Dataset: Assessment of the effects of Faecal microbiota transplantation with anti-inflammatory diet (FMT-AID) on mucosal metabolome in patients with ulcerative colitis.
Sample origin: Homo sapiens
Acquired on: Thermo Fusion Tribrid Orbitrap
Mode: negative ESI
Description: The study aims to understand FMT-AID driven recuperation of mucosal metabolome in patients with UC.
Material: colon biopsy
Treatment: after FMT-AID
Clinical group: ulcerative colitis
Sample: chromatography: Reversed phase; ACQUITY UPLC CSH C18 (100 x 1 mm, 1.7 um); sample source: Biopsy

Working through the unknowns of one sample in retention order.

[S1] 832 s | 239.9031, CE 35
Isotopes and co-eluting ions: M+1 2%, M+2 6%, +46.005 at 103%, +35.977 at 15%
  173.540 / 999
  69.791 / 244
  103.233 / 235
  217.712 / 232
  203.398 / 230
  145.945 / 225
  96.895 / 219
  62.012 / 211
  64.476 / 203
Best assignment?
Likely iron adduct ion: FeC3H4O7S-. This scan alone may not settle the call.

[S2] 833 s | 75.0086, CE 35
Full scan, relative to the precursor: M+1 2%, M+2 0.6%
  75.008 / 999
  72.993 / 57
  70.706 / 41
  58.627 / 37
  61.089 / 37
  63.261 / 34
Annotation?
Composition C2H3O3-; not identified further. This scan alone may not settle the call.

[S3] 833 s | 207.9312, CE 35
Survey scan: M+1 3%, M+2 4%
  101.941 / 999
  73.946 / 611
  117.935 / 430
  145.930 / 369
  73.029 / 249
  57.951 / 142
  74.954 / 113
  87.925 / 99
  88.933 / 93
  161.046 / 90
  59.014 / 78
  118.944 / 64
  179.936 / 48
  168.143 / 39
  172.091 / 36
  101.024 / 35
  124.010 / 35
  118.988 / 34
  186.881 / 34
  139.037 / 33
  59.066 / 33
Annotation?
Reads as inorganic or metal-containing ion.

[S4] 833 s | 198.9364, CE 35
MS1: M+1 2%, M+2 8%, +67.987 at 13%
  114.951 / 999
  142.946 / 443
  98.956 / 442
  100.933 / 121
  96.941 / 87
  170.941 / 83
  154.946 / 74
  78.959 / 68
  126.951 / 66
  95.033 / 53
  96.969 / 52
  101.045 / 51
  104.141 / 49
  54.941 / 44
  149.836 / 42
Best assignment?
Reads as inorganic or metal-containing ion.

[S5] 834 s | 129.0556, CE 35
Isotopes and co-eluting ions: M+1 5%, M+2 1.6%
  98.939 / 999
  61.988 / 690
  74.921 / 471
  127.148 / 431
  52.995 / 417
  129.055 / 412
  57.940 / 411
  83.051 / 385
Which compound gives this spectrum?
Tentative composition C6H9O3-. This scan alone may not settle the call. Some main peaks are unassigned, so the spectrum may be mixed.

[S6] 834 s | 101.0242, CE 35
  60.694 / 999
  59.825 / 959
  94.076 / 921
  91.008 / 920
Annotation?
Composition C4H5O3-; not identified further. This scan alone may not settle the call. Some main peaks are unassigned, so the spectrum may be mixed. The spectrum may be mixed.

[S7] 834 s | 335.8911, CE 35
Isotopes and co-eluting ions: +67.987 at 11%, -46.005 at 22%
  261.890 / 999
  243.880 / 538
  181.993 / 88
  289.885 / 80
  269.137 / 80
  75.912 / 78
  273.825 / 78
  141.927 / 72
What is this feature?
Reads as inorganic or metal-containing ion.

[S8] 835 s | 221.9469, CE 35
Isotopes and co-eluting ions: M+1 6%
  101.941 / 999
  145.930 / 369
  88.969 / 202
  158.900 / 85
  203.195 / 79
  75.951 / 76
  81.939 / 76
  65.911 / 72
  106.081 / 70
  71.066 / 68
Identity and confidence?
Reads as inorganic or metal-containing ion.

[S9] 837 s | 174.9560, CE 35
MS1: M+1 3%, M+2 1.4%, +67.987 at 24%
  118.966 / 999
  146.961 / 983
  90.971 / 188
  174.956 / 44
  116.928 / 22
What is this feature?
Likely calcium adduct ion: CaC3H3O6-.

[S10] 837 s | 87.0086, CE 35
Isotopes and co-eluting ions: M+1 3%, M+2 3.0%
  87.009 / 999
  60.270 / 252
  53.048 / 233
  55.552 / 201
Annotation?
Composition C3H3O3-; not identified further. May be an in-source fragment.

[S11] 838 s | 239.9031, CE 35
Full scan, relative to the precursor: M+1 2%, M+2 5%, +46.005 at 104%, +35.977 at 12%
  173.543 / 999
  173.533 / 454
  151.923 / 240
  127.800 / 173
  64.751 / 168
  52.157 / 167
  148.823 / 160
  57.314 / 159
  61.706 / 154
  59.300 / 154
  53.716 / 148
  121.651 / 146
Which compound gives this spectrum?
Reads as inorganic or metal-containing ion. This scan alone may not settle the call.

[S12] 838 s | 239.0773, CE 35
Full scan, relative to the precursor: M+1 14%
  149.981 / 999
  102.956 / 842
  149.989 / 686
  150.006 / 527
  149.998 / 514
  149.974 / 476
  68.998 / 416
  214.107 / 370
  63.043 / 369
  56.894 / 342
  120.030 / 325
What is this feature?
Tentative composition C8H15O8-. This scan alone may not settle the call. Some main peaks are unassigned, so the spectrum may be mixed.

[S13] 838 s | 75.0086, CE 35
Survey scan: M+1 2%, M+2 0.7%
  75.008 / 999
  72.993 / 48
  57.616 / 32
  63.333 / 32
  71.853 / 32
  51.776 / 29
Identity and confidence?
Composition C2H3O3-; not identified further. This scan alone may not settle the call.

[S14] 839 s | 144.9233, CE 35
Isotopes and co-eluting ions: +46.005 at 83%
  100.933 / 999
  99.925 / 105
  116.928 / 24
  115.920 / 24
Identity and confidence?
Reads as inorganic or metal-containing ion.

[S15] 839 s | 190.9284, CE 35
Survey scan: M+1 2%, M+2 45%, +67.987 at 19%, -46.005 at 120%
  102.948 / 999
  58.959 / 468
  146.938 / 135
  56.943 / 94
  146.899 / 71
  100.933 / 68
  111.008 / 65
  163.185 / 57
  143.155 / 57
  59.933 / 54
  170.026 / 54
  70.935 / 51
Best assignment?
Reads as inorganic or metal-containing ion.

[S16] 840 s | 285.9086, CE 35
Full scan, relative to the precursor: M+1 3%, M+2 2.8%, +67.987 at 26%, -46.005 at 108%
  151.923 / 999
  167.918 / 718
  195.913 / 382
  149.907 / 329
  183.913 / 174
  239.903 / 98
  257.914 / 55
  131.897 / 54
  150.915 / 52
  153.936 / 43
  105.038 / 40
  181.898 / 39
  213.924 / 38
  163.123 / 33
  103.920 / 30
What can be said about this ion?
Reads as inorganic or metal-containing ion.

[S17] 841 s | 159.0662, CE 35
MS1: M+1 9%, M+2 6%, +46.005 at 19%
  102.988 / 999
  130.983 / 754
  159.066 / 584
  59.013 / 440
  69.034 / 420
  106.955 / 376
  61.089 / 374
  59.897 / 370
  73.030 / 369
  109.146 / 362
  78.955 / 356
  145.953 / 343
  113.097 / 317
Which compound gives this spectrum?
Tentative composition C7H11O4-. This scan alone may not settle the call. Some main peaks are unassigned, so the spectrum may be mixed.
